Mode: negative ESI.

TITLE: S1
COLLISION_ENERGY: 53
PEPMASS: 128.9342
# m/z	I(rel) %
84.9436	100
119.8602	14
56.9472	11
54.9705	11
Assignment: Reads as inorganic or metal-containing ion. Retention 1584 s.

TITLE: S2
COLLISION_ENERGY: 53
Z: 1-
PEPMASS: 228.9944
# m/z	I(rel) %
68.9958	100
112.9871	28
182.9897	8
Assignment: Best ion formula, uncertain: C4H3F6O4-. Retention 1577 s.
Annotated peaks: 182.9897 = C3HF6O2- (CH2O2 lost); 68.9958 = CF3-

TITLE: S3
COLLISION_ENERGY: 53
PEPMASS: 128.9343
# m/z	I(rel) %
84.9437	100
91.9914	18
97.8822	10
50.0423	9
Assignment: Reads as inorganic or metal-containing ion. Retention 1558 s.

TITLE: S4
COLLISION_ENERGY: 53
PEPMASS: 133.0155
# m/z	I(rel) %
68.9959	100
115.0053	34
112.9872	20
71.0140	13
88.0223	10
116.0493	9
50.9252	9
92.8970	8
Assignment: Losses from the precursor: H2O to 115.0053. Fragments with one fitting formula: 71.0140 C3H3O2-. No confident formula. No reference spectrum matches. The spectrum may be mixed. Retention 1587 s.

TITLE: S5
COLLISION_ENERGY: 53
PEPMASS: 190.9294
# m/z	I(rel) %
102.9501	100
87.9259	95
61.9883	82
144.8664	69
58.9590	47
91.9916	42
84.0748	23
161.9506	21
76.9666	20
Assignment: Reads as inorganic or metal-containing ion. Retention 1581 s.

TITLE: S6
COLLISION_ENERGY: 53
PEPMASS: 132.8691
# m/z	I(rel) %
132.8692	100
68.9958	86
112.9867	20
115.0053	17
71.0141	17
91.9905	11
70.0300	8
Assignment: No confident formula. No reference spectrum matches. The spectrum may be mixed. Retention 1587 s.

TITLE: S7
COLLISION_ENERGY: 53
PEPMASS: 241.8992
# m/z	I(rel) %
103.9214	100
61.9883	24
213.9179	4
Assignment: Reads as inorganic or metal-containing ion. Retention 1555 s.

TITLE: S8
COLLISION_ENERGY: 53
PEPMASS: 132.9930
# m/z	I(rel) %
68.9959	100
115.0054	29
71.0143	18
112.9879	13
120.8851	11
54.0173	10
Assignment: Fragments with one fitting formula: 71.0143 C3H3O2-. No confident formula. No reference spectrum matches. The spectrum may be mixed. Retention 1562 s.

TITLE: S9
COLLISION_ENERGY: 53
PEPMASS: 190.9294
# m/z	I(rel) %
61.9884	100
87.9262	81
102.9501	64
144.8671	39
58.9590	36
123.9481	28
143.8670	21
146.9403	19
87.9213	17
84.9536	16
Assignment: Reads as inorganic or metal-containing ion. Retention 1556 s.

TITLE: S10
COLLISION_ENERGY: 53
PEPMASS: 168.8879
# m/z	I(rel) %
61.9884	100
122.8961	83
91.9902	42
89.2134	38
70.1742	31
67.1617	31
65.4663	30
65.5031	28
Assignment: Reads as inorganic or metal-containing ion. This scan alone may not settle the call. Retention 1585 s.

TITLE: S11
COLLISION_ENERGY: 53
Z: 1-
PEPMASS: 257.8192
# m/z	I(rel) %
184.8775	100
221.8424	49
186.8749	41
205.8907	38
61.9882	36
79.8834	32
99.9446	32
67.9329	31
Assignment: Reads as inorganic or metal-containing ion. Retention 1578 s.

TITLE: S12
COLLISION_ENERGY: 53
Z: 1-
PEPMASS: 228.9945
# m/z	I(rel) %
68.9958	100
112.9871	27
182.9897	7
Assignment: Best ion formula, uncertain: C4H3F6O4-. Retention 1555 s.
Annotated peaks: 182.9897 = C3HF6O2- (CH2O2 lost); 68.9958 = CF3-

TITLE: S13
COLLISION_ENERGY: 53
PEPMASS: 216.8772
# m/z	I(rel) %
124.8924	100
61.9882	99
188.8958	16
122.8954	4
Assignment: Reads as inorganic or metal-containing ion. Retention 1565 s.

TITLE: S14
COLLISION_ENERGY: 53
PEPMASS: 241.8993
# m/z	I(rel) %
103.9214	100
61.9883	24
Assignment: Reads as inorganic or metal-containing ion. Retention 1581 s.

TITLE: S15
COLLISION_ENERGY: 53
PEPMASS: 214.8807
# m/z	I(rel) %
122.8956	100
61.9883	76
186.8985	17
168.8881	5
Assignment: Reads as inorganic or metal-containing ion. Retention 1577 s.

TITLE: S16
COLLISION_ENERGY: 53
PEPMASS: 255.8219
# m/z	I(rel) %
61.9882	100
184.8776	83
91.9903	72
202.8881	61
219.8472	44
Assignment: Reads as inorganic or metal-containing ion. This scan alone may not settle the call. Retention 1575 s.

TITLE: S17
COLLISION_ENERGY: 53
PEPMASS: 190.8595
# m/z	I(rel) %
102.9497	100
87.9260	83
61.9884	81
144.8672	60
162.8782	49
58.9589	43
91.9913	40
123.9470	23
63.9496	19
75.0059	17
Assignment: Reads as inorganic or metal-containing ion. The spectrum may be mixed. Retention 1559 s.

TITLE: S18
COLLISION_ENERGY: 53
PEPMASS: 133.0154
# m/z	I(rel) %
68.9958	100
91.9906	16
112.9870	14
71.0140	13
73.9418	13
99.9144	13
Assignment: Fragments with one fitting formula: 71.0140 C3H3O2-. No confident formula. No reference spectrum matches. The spectrum may be mixed. Retention 1562 s.

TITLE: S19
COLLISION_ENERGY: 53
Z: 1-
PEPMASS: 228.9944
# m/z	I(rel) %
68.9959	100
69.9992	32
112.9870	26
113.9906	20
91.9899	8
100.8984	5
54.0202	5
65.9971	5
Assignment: Ion formula C4H3F6O4-; adduct and structure open. Class: Organooxygen compounds. This scan alone may not settle the call. Retention 1568 s.
Annotated peaks: 68.9959 = CF3-

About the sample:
Instrument: Thermo Q Exactive Orbitrap
Run type: pooled QC
This injection: chromatography: HILIC; Merck SeQuant ZIC-HILIC (150 x 2.1 mm, 5 µm); sample source: Quality Control; material: Duodenum
Study: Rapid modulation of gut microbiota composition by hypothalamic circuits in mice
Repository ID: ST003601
